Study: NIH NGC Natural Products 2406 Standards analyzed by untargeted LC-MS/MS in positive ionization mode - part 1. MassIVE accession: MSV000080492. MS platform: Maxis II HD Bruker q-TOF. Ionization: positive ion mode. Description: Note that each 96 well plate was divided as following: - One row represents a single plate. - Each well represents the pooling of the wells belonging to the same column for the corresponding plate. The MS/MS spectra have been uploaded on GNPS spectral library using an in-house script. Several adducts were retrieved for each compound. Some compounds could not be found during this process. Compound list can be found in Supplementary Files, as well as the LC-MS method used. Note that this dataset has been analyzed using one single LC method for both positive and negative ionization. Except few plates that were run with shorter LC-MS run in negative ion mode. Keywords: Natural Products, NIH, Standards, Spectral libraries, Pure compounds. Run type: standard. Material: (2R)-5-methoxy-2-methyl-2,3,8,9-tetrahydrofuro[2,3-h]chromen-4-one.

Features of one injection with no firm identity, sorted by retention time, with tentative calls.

{"spectrum_id": "S1", "precursor": 773.2089, "rt_seconds": 108, "mz": [83.0466, 85.0288, 111.0434, 129.0538, 145.0507, 303.0485, 304.0531, 465.1033, 466.1076], "intensity": [675, 1561, 810, 620, 474, 10000, 1337, 4351, 765], "label": ["", "C4H5O2+", "C6H7O2+", "C6H9O3+", "C6H9O4+", "C15H11O7+", "", "", ""]}
Tentatively CC1OC(OCC2OC(Oc3cc(O)c4c(=O)c(OC5OC(CO)C(O)C(O)C5O)c(-c5ccc(O)c(O)c5)oc4c3)C(O)C(O)C2O)C(O)C(O)C1O or a related isomer (C33H40O21, [M+H]+).

{"spectrum_id": "S2", "precursor": 306.1171, "rt_seconds": 112, "mz": [81.0329, 82.0398, 95.0503, 105.0435, 107.0514, 109.0285, 110.0296, 123.0431, 127.0385, 133.0314, 134.0340, 137.0225, 138.0184, 139.0792, 141.0538, 142.0589, 151.0398, 161.0265, 162.0299, 169.0027, 169.0471, 179.0357, 184.0693, 193.0496, 207.0281, 210.0841, 221.0459, 228.0880], "intensity": [3413, 565, 1073, 1433, 444, 10000, 2189, 648, 746, 470, 454, 7114, 523, 509, 3420, 489, 654, 630, 509, 594, 2233, 487, 779, 651, 1865, 506, 1489, 514], "label": ["C5H5O+", "", "C6H7O+", "", "", "C6H5O2+ loss of C6H15NO6", "", "C7H7O2+ loss of C5H13NO6", "C6H7O3+ loss of C6H13NO5", "", "", "C7H5O3+ loss of C5H15NO5", "C6H4NO3+ loss of C6H16O5", "", "C7H9O3+ loss of C5H11NO5", "", "C8H7O3+ loss of C4H13NO5", "", "", "", "", "C9H7O4+ loss of C3H13NO4", "", "C10H9O4+ loss of C2H11NO4", "C10H7O5+ loss of C2H13NO3", "", "C11H9O5+ loss of CH11NO3", "C10H14NO5+ loss of C2H6O3"]}
Tentative composition C12H20NO8+. A better scan would help confirm this.
Candidates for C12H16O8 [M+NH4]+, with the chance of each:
  C=C(OC1C=C(C(=O)OC)C(O)C(O)C1O)C(=O)OC (0.30)
  none of these (0.70)

{"spectrum_id": "S3", "precursor": 637.1730, "rt_seconds": 132, "mz": [298.0488, 313.0696, 314.0755, 475.1246, 476.1284], "intensity": [1515, 7837, 1433, 10000, 1626], "label": ["", "C17H13O6+", "", "C23H23O11+ loss of C6H10O5", ""]}
Tentatively Germanasim E, COc1c2c(cc3occ(-c4ccc(OC5OC(COC6OC(CO)C(O)C(O)C6O)C(O)C(O)C5O)cc4)c(=O)c13)OCO2 or a related isomer (C29H32O16, [M+H]+). Likely class: Isoflavonoids.
Candidates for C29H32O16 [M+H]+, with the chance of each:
  Germanasim E, COc1c2c(cc3occ(-c4ccc(OC5OC(COC6OC(CO)C(O)C(O)C6O)C(O)C(O)C5O)cc4)c(=O)c13)OCO2 (0.53)
  none of these (0.47)

{"spectrum_id": "S4", "precursor": 515.1537, "rt_seconds": 141, "mz": [117.0315, 145.0278, 149.0579, 177.0541], "intensity": [1553, 6221, 795, 10000], "label": ["", "C9H5O2+", "C9H9O2+", "C10H9O3+"]}
Tentative composition C26H27O11+.
Candidates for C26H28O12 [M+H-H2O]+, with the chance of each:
  COc1cc(C=CC(=O)OC2C(O)C(O)C(O)C(OC(=O)C=Cc3ccc(O)c(OC)c3)C2O)ccc1O (0.09)
  COc1cc(C=CC(=O)OC2C(O)C(O)C(OC(=O)C=Cc3ccc(O)c(OC)c3)C(O)C2O)ccc1O (0.06)
  none of these (0.85)

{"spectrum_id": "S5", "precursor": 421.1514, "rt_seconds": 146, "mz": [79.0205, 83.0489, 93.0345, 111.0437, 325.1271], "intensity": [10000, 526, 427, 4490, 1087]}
Tentative composition C22H21N4O5+. A better scan would help confirm this. Much of the strong signal is not assigned to this ion.

{"spectrum_id": "S6", "precursor": 527.1525, "rt_seconds": 157, "mz": [303.0631, 316.0696, 320.0313, 321.0773, 333.0739, 334.0461, 335.0521, 344.0670, 347.0611, 349.0695, 359.0910, 363.0467, 364.0545, 365.0630, 377.0648, 378.0719, 387.0827, 390.0753, 405.0975, 406.1028, 415.0837, 433.0926, 434.0939, 459.1092, 460.1103, 465.1159, 509.1453, 510.1491], "intensity": [778, 577, 1401, 958, 899, 782, 635, 988, 762, 2244, 956, 3389, 798, 875, 2949, 907, 1316, 961, 2622, 573, 1030, 10000, 1526, 3335, 742, 665, 2069, 666], "label": ["C17H12NaO4+", "", "", "", "C18H14NaO5+ loss of C7H14O6", "", "C17H12NaO6+ loss of C8H16O5", "", "", "C18H14NaO6+ loss of C7H14O5", "", "C18H12NaO7+ loss of C7H16O4", "", "C18H14NaO7+ loss of C7H14O4", "C19H14NaO7+ loss of C6H14O4", "", "C23H15O6+ loss of C2H13NaO5", "", "", "", "", "", "", "", "", "", "C25H26NaO10+ loss of H2O", ""]}
Tentative composition C25H28NaO11+. This ion alone may not settle the call.

{"spectrum_id": "S7", "precursor": 235.0958, "rt_seconds": 176, "mz": [81.0298, 91.0524, 108.0194, 109.0279, 121.0605, 122.0348, 137.0252, 145.0637, 149.9881, 150.0333, 150.9779, 151.0338, 165.0170, 177.0187, 178.0214, 179.0330, 187.0753, 188.0838, 193.0487, 194.0486, 196.0408, 205.0485, 206.0537, 207.0976, 217.0902, 220.0718, 221.0757, 235.0954], "intensity": [451, 442, 355, 415, 229, 271, 371, 214, 231, 999, 221, 235, 252, 401, 1589, 1321, 193, 211, 1058, 303, 252, 1273, 267, 193, 302, 1295, 200, 10000], "label": ["", "C7H7+ loss of C6H8O4", "", "C6H5O2+ loss of C7H10O2", "", "", "C7H5O3+ loss of C6H10O", "C10H9O+ loss of C3H6O3", "", "", "", "", "C8H5O4+ loss of C5H10", "C9H5O4+ loss of C4H10", "", "C9H7O4+ loss of C4H8", "C12H11O2+ loss of CH4O2", "", "C10H9O4+ loss of C3H6", "", "", "C11H9O4+ loss of C2H6", "", "", "", "", "", "C13H15O4+ precursor"]}
Tentative composition C13H15O4+. A better scan would help confirm this.

{"spectrum_id": "S8", "precursor": 493.1837, "rt_seconds": 190, "mz": [302.0915, 303.1015, 315.0995, 316.1056, 317.1144, 318.0836, 319.0953, 320.1057, 329.0810, 331.0963, 331.1317, 334.1188, 335.1283, 342.0860, 343.0971, 344.0998, 347.0903, 347.1294, 357.1140, 359.0893, 360.0928, 361.1060, 362.1139, 363.1196, 375.1211, 376.1274, 377.1413, 493.1861], "intensity": [259, 269, 466, 214, 461, 283, 746, 217, 269, 378, 237, 689, 264, 324, 440, 220, 303, 559, 293, 289, 262, 331, 1025, 273, 1655, 424, 392, 10000], "label": ["", "C20H15O3+ loss of C8H14O5", "C21H15O3+ loss of C7H14O5", "", "C21H17O3+ loss of C7H12O5", "", "C20H15O4+ loss of C8H14O4", "", "C21H13O4+ loss of C7H16O4", "C21H15O4+ loss of C7H14O4", "C22H19O3+ loss of C6H10O5", "", "C21H19O4+ loss of C7H10O4", "", "C22H15O4+ loss of C6H14O4", "", "C21H15O5+ loss of C7H14O3", "C22H19O4+ loss of C6H10O4", "C23H17O4+ loss of C5H12O4", "C22H15O5+ loss of C6H14O3", "", "C22H17O5+ loss of C6H12O3", "", "", "C23H19O5+ loss of C5H10O3", "", "C23H21O5+ loss of C5H8O3", "C28H29O8+ precursor"]}
Tentative composition C28H29O8+. This ion alone may not settle the call.

{"spectrum_id": "S9", "precursor": 509.1783, "rt_seconds": 191, "mz": [288.0737, 303.1024, 305.0812, 316.0768, 329.0769, 330.0901, 331.0957, 332.1026, 333.0759, 334.0753, 342.0851, 345.1098, 346.0844, 347.0896, 348.0979, 349.1051, 358.0826, 359.0907, 360.0957, 361.1072, 362.1136, 363.1218, 373.1049, 391.1182, 392.1226, 417.1373, 433.1277], "intensity": [564, 456, 1837, 510, 545, 402, 1416, 442, 3125, 768, 457, 776, 1043, 586, 7363, 2257, 461, 1373, 582, 5220, 1071, 643, 700, 10000, 1687, 731, 832], "label": ["", "C20H15O3+", "C19H13O4+", "", "", "", "C21H15O4+ loss of C7H14O5", "", "C20H13O5+ loss of C8H16O4", "", "", "C22H17O4+ loss of C6H12O5", "", "C21H15O5+ from *c1ccc(O)c2c(OC)cc3c(oc(=O)c4cc(C=C)cc(OC)c43)c12", "", "C21H17O5+ from *c1ccc(O)c2c(OC)cc3c(oc(=O)c4cc(C=C)cc(OC)c43)c12", "", "C22H15O5+ loss of C6H14O4", "", "C22H17O5+ loss of C6H12O4", "", "C22H19O5+ loss of C6H10O4", "C23H17O5+ loss of C5H12O4", "C23H19O6+ loss of C5H10O3", "", "C25H21O6+ loss of C3H8O3", "C25H21O7+ loss of C3H8O2"]}
Likely Chrysomycin A, C=Cc1cc(OC)c2c(c1)c(=O)oc1c2cc(OC)c2c(O)ccc(C3OC(C)C(O)C(C)(O)C3O)c21 (C28H28O9, [M+H]+). Likely class: Naphthopyrans.
Candidates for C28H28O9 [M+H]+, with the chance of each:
  Chrysomycin A, C=Cc1cc(OC)c2c(c1)c(=O)oc1c2cc(OC)c2c(O)ccc(C3OC(C)C(O)C(C)(O)C3O)c21 (0.79)
  C=Cc1cc(OC)c2c(c1)c(=O)oc1c2cc(OC)c2c(O)ccc(C3OC(O)C(C)C(C)(O)C3O)c21 (0.04)
  none of these (0.17)

{"spectrum_id": "S10", "precursor": 511.1924, "rt_seconds": 193, "mz": [277.0880, 305.1169, 307.0945, 319.0950, 329.0831, 332.1015, 333.1107, 334.0877, 335.0916, 336.0969, 347.1271, 348.0945, 349.1029, 350.1149, 351.1205, 361.1064, 362.1140, 363.1227, 364.1247, 375.1098, 378.1181, 388.1312, 392.1245, 393.1357, 394.1391, 403.1459, 419.1453, 435.1447], "intensity": [544, 978, 1947, 569, 542, 870, 3896, 586, 3000, 1118, 1300, 1622, 1271, 5083, 3367, 3684, 773, 5312, 1146, 986, 648, 550, 730, 10000, 2502, 540, 836, 1533], "label": ["C18H13O3+", "C20H17O3+", "C19H15O4+", "C20H15O4+ loss of C8H16O5", "C14H17O9+ loss of C14H14", "", "C21H17O4+ loss of C7H14O5", "", "C20H15O5+ loss of C8H16O4", "", "C22H19O4+ loss of C6H12O5", "", "C21H17O5+ loss of C7H14O4", "", "C21H19O5+ loss of C7H12O4", "C22H17O5+ loss of C6H14O4", "", "C22H19O5+ loss of C6H12O4", "", "C19H19O8+ loss of C9H12O", "", "", "", "C23H21O6+ loss of C5H10O3", "", "", "C25H23O6+ loss of C3H8O3", "C25H23O7+ loss of C3H8O2"]}
C28H31O9+; most likely C28H30O9 as [M+H]+. No structure assigned. Likely class: Naphthopyrans.
Candidates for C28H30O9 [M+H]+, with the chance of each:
  CCc1cc(OC)c2c(c1)c(=O)oc1c2cc(OC)c2c(O)ccc(C3OC(C)C(O)C(C)(O)C3O)c21 (0.31)
  COc1cc2c(oc(=O)c3cc(C(C)C)cc(OC)c32)c2c(C3OC(C(C)O)C(O)C3O)ccc(O)c12 (0.03)
  none of these (0.66)

{"spectrum_id": "S11", "precursor": 824.3578, "rt_seconds": 200, "mz": [134.0963, 162.0912, 177.0662, 190.0871, 195.0752, 205.0611, 206.0644, 231.1119, 259.1439, 277.1175, 290.1133, 453.1787, 481.1749, 538.2298, 566.2272, 567.2267, 663.2784, 664.2941, 727.3080, 824.3661], "intensity": [1172, 1235, 3374, 938, 550, 10000, 851, 553, 408, 556, 2505, 1627, 1406, 781, 1759, 592, 1509, 463, 556, 4729], "label": ["C9H12N+", "C10H12NO+", "C9H9N2O2+", "C11H12NO2+", "", "C10H9N2O3+", "", "C13H15N2O2+", "C15H19N2O2+", "", "", "", "", "", "", "", "", "", "C38H43N6O9+ loss of C5H7NO", "C43H50N7O10+ precursor"]}
Likely Virginiamycin S1, CCC1NC(=O)C(NC(=O)c2ncccc2O)C(C)OC(=O)C(c2ccccc2)NC(=O)C2CC(=O)CCN2C(=O)C(Cc2ccccc2)N(C)C(=O)C2CCCN2C1=O or a close isomer (C43H49N7O10, [M+H]+). Likely class: Peptidomimetics.
Candidates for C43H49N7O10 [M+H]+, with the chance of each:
  Virginiamycin S1, CCC1NC(=O)C(NC(=O)c2ncccc2O)C(C)OC(=O)C(c2ccccc2)NC(=O)C2CC(=O)CCN2C(=O)C(Cc2ccccc2)N(C)C(=O)C2CCCN2C1=O (0.83)
  none of these (0.17)

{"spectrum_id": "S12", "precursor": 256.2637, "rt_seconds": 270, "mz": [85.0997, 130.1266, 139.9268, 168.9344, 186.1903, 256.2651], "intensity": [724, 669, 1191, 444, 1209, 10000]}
Tentative composition C16H34NO+.
